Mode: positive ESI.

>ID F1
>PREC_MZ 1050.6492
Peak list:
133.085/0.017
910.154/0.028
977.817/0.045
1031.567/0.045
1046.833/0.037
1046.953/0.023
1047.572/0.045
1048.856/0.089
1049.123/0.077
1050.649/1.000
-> Best ion formula, uncertain: C46H98NO24+. What was isolated is the M+2 isotope of that ion. tR 11.3 min.

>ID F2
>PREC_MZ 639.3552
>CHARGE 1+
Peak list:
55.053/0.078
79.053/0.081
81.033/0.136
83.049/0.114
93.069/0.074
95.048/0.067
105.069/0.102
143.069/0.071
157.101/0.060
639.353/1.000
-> Unknown. tR 11.3 min.

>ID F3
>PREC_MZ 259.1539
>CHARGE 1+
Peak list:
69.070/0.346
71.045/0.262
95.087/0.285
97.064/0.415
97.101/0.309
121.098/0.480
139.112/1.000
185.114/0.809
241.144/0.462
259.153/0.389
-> Best ion formula, uncertain: C13H23O5+. The call may need more than this one scan. tR 11.2 min.

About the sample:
Organism or sample type: Mus musculus
MS platform: 6545 Q-TOF LC/MS
Latitude and longitude as deposited: 40.00 N, 83.02 W
Health: ARDS model
Material: bronchoalveolar lavage fluid
Extract: chloroform-methanol-water (1:3:1)
Treatment: sham (no EV treatment)
Study: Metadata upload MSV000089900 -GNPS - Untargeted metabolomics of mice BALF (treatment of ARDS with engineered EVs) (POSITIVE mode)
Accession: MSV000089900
